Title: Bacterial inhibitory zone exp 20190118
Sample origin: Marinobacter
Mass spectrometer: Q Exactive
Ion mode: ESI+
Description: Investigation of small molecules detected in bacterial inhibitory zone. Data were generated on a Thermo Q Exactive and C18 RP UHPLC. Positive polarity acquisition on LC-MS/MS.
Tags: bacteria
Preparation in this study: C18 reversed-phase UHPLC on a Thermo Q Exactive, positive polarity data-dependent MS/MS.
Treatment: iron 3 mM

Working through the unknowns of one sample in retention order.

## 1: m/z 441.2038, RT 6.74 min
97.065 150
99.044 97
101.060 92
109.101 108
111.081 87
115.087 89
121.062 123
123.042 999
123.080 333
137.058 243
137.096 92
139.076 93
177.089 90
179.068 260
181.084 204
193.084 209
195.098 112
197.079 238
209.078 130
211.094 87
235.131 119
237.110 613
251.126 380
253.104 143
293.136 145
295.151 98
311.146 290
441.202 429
Reads as magnesium adduct ion (MgC17H34N2O8Na+). (p = 0.56)

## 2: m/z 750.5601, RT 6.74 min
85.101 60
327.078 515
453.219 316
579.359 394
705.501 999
Precursor loses C2H7N to 705.501. Low-mass fragments fit 85.101 C6H13+. Formula: undetermined. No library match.

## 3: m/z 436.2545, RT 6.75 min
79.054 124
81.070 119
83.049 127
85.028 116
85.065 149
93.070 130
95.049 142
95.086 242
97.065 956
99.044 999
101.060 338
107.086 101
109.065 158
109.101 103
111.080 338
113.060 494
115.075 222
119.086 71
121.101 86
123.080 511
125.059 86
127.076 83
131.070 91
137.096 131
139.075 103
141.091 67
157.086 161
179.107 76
Ion C20H38NO9+, likely [M+NH4]+ of C20H34O9; structure open. (p = 0.87).
Fragment ions: 79.054 C6H7+ | 81.070 C6H9+ | 83.049 C5H7O+ | 85.028 C4H5O2+ | 85.065 C5H9O+ | 93.070 C7H9+ | 95.049 C6H7O+ | 95.086 C7H11+ | 97.065 C6H9O+ | 99.044 C5H7O2+ | 101.060 C5H9O2+ | 107.086 C8H11+ | 109.065 C7H9O+ | 109.101 C8H13+ | 111.080 C7H11O+ | 113.060 C6H9O2+ | 115.075 C6H11O2+ | 119.086 C9H11+ | 121.101 C9H13+ | 125.059 C7H9O2+ | 127.076 C7H11O2+ | 131.070 C6H11O3+ | 137.096 C9H13O+ | 139.075 C8H11O2+ | 141.091 C8H13O2+ | 157.086 C8H13O3+ | 179.107 C11H15O2+

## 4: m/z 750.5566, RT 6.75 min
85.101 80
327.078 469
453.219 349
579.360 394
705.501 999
Precursor loses C2H7N to 705.501. Low-mass fragments fit 85.101 C6H13+. Formula: undetermined. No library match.

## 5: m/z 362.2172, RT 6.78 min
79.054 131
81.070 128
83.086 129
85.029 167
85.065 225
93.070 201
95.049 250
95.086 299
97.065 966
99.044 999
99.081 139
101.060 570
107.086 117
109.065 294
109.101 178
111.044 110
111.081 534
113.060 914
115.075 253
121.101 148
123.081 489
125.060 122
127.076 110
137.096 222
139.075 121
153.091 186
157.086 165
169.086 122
Ion C17H32NO7+, likely [M+NH4]+ of C17H28O7; structure open. (p = 0.84).
Fragment ions: 79.054 C6H7+ | 81.070 C6H9+ | 83.086 C6H11+ | 85.029 C4H5O2+ | 85.065 C5H9O+ | 93.070 C7H9+ | 95.049 C6H7O+ | 95.086 C7H11+ | 97.065 C6H9O+ | 99.044 C5H7O2+ | 99.081 C6H11O+ | 101.060 C5H9O2+ | 107.086 C8H11+ | 109.065 C7H9O+ | 109.101 C8H13+ | 111.044 C6H7O2+ | 111.081 C7H11O+ | 113.060 C6H9O2+ | 115.075 C6H11O2+ | 121.101 C9H13+ | 125.060 C7H9O2+ | 127.076 C7H11O2+ | 137.096 C9H13O+ | 139.075 C8H11O2+ | 153.091 C9H13O2+ | 157.086 C8H13O3+ | 169.086 C9H13O3+

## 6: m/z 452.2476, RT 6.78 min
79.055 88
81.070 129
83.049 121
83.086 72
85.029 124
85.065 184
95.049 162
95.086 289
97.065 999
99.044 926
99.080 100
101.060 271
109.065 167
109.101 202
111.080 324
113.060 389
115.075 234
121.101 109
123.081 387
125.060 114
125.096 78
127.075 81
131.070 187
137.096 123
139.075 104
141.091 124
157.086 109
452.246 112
Ion formula probably C20H38NO10+. This scan alone may not settle the call. (p = 0.73).
Fragment ions: 79.055 C6H7+ | 81.070 C6H9+ | 83.049 C5H7O+ | 83.086 C6H11+ | 85.029 C4H5O2+ | 85.065 C5H9O+ | 95.049 C6H7O+ | 95.086 C7H11+ | 97.065 C6H9O+ | 99.044 C5H7O2+ | 99.080 C6H11O+ | 101.060 C5H9O2+ | 109.065 C7H9O+ | 109.101 C8H13+ | 111.080 C7H11O+ | 113.060 C6H9O2+ | 115.075 C6H11O2+ | 121.101 C9H13+ | 125.060 C7H9O2+ | 125.096 C8H13O+ | 127.075 C7H11O2+ | 131.070 C6H11O3+ | 137.096 C9H13O+ | 139.075 C8H11O2+ | 141.091 C8H13O2+ | 157.086 C8H13O3+ | 452.246 C20H38NO10+ precursor

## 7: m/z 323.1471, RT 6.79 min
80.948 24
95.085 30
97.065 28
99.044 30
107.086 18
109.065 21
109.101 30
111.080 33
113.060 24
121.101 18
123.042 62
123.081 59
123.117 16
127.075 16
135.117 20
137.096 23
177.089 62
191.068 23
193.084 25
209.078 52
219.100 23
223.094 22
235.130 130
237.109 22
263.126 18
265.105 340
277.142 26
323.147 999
Ion C15H24NaO6+, likely [M+Na]+ of C15H24O6; structure open. (p = 0.86).
Fragment ions: 95.085 C7H11+ | 97.065 C6H9O+ | 99.044 C5H7O2+ | 107.086 C8H11+ | 109.065 C7H9O+ | 109.101 C8H13+ | 111.080 C7H11O+ | 113.060 C6H9O2+ | 121.101 C9H13+ | 123.042 C5H8NaO2+ | 123.117 C9H15+ | 127.075 C7H11O2+ | 135.117 C10H15+ | 137.096 C9H13O+ | 177.089 C9H14NaO2+ | 191.068 C9H12NaO3+ | 193.084 C9H14NaO3+ | 209.078 C9H14NaO4+ | 219.100 C11H16NaO3+ | 223.094 C10H16NaO4+ | 235.130 C12H20NaO3+ | 237.109 C11H18NaO4+ | 263.126 C13H20NaO4+ | 265.105 C12H18NaO5+ | 277.142 C14H22NaO4+ | 323.147 C15H24NaO6+ precursor

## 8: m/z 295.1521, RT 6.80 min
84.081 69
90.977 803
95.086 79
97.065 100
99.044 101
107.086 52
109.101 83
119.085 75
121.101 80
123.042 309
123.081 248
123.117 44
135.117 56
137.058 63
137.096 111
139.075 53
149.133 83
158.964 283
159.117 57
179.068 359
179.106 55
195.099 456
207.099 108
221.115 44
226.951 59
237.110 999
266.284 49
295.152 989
Ion formula probably C14H24NaO5+. (p = 0.54).
Fragment ions: 95.086 C7H11+ | 97.065 C6H9O+ | 99.044 C5H7O2+ | 107.086 C8H11+ | 109.101 C8H13+ | 119.085 C9H11+ | 121.101 C9H13+ | 123.042 C5H8NaO2+ | 123.117 C9H15+ | 135.117 C10H15+ | 137.058 C6H10NaO2+ | 137.096 C9H13O+ | 139.075 C8H11O2+ | 149.133 C11H17+ | 159.117 C12H15+ | 179.068 C8H12NaO3+ | 179.106 C11H15O2+ | 195.099 C9H16NaO3+ | 207.099 C10H16NaO3+ | 221.115 C11H18NaO3+ | 237.110 C11H18NaO4+ | 295.152 C14H24NaO5+ precursor

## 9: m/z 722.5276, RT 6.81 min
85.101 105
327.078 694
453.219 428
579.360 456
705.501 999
Ion formula probably C45H73NO4P+. (p = 0.51).
Candidates for C45H69O4P [M+NH4]+, with the chance of each: tris(4-nonylphenyl) phosphate, CCCCCCCCCc1ccc(OP(=O)(Oc2ccc(CCCCCCCCC)cc2)Oc2ccc(CCCCCCCCC)cc2)cc1, p=20% | tris(2-nonylphenyl) phosphate, CCCCCCCCCc1ccccc1OP(=O)(Oc1ccccc1CCCCCCCCC)Oc1ccccc1CCCCCCCCC, p=5% | (3-nonylphenyl) bis(4-nonylphenyl) phosphate, CCCCCCCCCc1ccc(OP(=O)(Oc2ccc(CCCCCCCCC)cc2)Oc2cccc(CCCCCCCCC)c2)cc1, p=3% | CC(C)CCCCCCc1ccc(OP(=O)(Oc2ccc(CCCCCCC(C)C)cc2)Oc2ccc(CCCCCCC(C)C)cc2)cc1 (in silico), p=3% | something else, p=69%
Fragment ions: 85.101 C6H13+ | 453.219 C27H34O4P+ | 579.360 C36H52O4P+ | 705.501 C45H70O4P+

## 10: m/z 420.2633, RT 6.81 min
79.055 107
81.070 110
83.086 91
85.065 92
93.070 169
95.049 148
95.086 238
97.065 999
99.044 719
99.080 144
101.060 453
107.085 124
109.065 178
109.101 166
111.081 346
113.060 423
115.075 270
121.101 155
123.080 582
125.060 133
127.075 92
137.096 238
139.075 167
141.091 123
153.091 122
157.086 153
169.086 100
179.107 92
Low-mass fragments fit 121.101 C9H13+, 109.101 C8H13+, 107.085 C8H11+, 95.086 C7H11+, 93.070 C7H9+, 83.086 C6H11+, 81.070 C6H9+, 79.055 C6H7+. Formula: undetermined. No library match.

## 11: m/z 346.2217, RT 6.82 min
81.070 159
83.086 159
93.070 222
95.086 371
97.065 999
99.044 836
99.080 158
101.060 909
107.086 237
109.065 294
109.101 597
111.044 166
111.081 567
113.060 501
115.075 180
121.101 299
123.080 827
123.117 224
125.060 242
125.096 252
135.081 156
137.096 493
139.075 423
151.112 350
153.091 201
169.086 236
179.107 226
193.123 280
Ion C17H32NO6+, likely [M+NH4]+ of C17H28O6; structure open. (p = 0.86).
Fragment ions: 81.070 C6H9+ | 83.086 C6H11+ | 93.070 C7H9+ | 95.086 C7H11+ | 97.065 C6H9O+ | 99.044 C5H7O2+ | 99.080 C6H11O+ | 101.060 C5H9O2+ | 107.086 C8H11+ | 109.065 C7H9O+ | 109.101 C8H13+ | 111.044 C6H7O2+ | 111.081 C7H11O+ | 113.060 C6H9O2+ | 115.075 C6H11O2+ | 121.101 C9H13+ | 123.117 C9H15+ | 125.060 C7H9O2+ | 125.096 C8H13O+ | 135.081 C9H11O+ | 137.096 C9H13O+ | 139.075 C8H11O2+ | 151.112 C10H15O+ | 153.091 C9H13O2+ | 169.086 C9H13O3+ | 179.107 C11H15O2+

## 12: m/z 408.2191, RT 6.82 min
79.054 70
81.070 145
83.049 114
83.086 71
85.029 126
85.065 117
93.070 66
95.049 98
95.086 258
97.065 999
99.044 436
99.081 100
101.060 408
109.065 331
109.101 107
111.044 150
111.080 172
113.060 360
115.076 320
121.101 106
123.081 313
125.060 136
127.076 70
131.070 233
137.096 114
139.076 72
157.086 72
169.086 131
Low-mass fragments fit 121.101 C9H13+, 109.101 C8H13+, 95.086 C7H11+, 93.070 C7H9+, 85.029 C4H5O2+, 83.086 C6H11+, 81.070 C6H9+, 79.054 C6H7+. Candidate ion formulas, none certain: C22H34NO4S+ (score 0.32, explains 100%); C25H30NO4+ (score 0.18, explains 100%). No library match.

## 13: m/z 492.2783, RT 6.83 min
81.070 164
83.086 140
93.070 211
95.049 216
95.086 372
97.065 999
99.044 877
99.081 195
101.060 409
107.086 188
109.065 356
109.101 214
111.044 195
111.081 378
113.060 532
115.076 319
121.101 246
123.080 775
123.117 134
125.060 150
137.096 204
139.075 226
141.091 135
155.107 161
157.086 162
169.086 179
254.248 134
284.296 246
Candidate ion formulas, none certain: C27H42NO5S+ (score 0.54, explains 100%); C23H42NO10+ (score 0.14, explains 100%). If right, neutral C27H41NO5S, [M+H]+. If C27H42NO5S+: main product ions: 254.248 C16H32NO+, 169.086 C9H13O3+, 157.086 C8H13O3+, 155.107 C9H15O2+, 141.091 C8H13O2+, 139.075 C8H11O2+, 137.096 C9H13O+, 125.060 C7H9O2+, 123.117 C9H15+, 121.101 C9H13+, 115.076 C6H11O2+, 113.060 C6H9O2+, 111.081 C7H11O+, 111.044 C6H7O2+, 109.101 C8H13+, 109.065 C7H9O+, 107.086 C8H11+, 101.060 C5H9O2+, 99.081 C6H11O+, 99.044 C5H7O2+, 97.065 C6H9O+, 95.086 C7H11+, 95.049 C6H7O+, 93.070 C7H9+, 83.086 C6H11+, 81.070 C6H9+. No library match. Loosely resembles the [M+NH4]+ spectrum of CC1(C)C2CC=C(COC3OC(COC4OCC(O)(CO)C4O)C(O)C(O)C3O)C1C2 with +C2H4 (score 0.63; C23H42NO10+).

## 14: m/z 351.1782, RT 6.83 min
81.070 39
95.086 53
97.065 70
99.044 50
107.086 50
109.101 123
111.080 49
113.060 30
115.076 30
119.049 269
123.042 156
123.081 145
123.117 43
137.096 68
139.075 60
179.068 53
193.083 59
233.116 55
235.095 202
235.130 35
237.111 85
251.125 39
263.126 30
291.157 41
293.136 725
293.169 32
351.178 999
Ion C17H28NaO6+, likely [M+Na]+ of C17H28O6; structure open. This scan alone may not settle the call. (p = 0.76).
Fragment ions: 81.070 C6H9+ | 95.086 C7H11+ | 97.065 C6H9O+ | 99.044 C5H7O2+ | 107.086 C8H11+ | 109.101 C8H13+ | 111.080 C7H11O+ | 113.060 C6H9O2+ | 115.076 C6H11O2+ | 119.049 C8H7O+ | 123.042 C5H8NaO2+ | 123.117 C9H15+ | 137.096 C9H13O+ | 139.075 C8H11O2+ | 179.068 C8H12NaO3+ | 193.083 C9H14NaO3+ | 235.095 C11H16NaO4+ | 235.130 C12H20NaO3+ | 251.125 C12H20NaO4+ | 291.157 C15H24NaO4+ | 293.136 C14H22NaO5+ | 351.178 C17H28NaO6+ precursor

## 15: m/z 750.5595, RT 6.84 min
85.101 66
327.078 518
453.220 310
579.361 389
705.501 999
Precursor loses C2H7N to 705.501. Low-mass fragments fit 85.101 C6H13+. Formula: undetermined. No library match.

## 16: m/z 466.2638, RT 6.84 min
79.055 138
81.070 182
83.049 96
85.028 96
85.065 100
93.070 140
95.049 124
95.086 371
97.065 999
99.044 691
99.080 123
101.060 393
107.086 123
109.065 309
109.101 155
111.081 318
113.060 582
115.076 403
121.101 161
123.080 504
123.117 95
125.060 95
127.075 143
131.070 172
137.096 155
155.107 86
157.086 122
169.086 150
Ion C21H40NO10+, likely [M+NH4]+ of C21H36O10; structure open. This scan alone may not settle the call. (p = 0.84).
Fragment ions: 79.055 C6H7+ | 81.070 C6H9+ | 83.049 C5H7O+ | 85.028 C4H5O2+ | 85.065 C5H9O+ | 93.070 C7H9+ | 95.049 C6H7O+ | 95.086 C7H11+ | 97.065 C6H9O+ | 99.044 C5H7O2+ | 99.080 C6H11O+ | 101.060 C5H9O2+ | 107.086 C8H11+ | 109.065 C7H9O+ | 109.101 C8H13+ | 111.081 C7H11O+ | 113.060 C6H9O2+ | 115.076 C6H11O2+ | 121.101 C9H13+ | 123.117 C9H15+ | 125.060 C7H9O2+ | 127.075 C7H11O2+ | 131.070 C6H11O3+ | 137.096 C9H13O+ | 155.107 C9H15O2+ | 157.086 C8H13O3+ | 169.086 C9H13O3+

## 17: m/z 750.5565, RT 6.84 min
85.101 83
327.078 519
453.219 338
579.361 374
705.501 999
Precursor loses C2H7N to 705.501. Low-mass fragments fit 85.101 C6H13+. Formula: undetermined. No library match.

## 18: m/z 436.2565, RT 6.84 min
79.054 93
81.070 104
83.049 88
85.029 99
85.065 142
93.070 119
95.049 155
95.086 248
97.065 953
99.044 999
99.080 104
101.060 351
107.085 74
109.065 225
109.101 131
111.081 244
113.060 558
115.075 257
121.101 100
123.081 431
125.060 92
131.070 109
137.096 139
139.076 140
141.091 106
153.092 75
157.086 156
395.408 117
Ion C20H38NO9+, likely [M+NH4]+ of C20H34O9; structure open. (p = 0.87).
Fragment ions: 79.054 C6H7+ | 81.070 C6H9+ | 83.049 C5H7O+ | 85.029 C4H5O2+ | 85.065 C5H9O+ | 93.070 C7H9+ | 95.049 C6H7O+ | 95.086 C7H11+ | 97.065 C6H9O+ | 99.044 C5H7O2+ | 99.080 C6H11O+ | 101.060 C5H9O2+ | 107.085 C8H11+ | 109.065 C7H9O+ | 109.101 C8H13+ | 111.081 C7H11O+ | 113.060 C6H9O2+ | 115.075 C6H11O2+ | 121.101 C9H13+ | 125.060 C7H9O2+ | 131.070 C6H11O3+ | 137.096 C9H13O+ | 139.076 C8H11O2+ | 141.091 C8H13O2+ | 153.092 C9H13O2+ | 157.086 C8H13O3+

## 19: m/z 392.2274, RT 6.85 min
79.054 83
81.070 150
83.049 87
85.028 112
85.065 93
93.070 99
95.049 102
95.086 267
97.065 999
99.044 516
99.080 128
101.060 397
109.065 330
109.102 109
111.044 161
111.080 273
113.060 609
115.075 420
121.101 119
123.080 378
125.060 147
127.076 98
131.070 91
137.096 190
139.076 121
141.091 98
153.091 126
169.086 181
Ion formula probably C18H34NO8+. (p = 0.64).
Fragment ions: 79.054 C6H7+ | 81.070 C6H9+ | 83.049 C5H7O+ | 85.028 C4H5O2+ | 85.065 C5H9O+ | 93.070 C7H9+ | 95.049 C6H7O+ | 95.086 C7H11+ | 97.065 C6H9O+ | 99.044 C5H7O2+ | 99.080 C6H11O+ | 101.060 C5H9O2+ | 109.065 C7H9O+ | 109.102 C8H13+ | 111.044 C6H7O2+ | 111.080 C7H11O+ | 113.060 C6H9O2+ | 115.075 C6H11O2+ | 121.101 C9H13+ | 125.060 C7H9O2+ | 127.076 C7H11O2+ | 131.070 C6H11O3+ | 137.096 C9H13O+ | 139.076 C8H11O2+ | 141.091 C8H13O2+ | 153.091 C9H13O2+ | 169.086 C9H13O3+
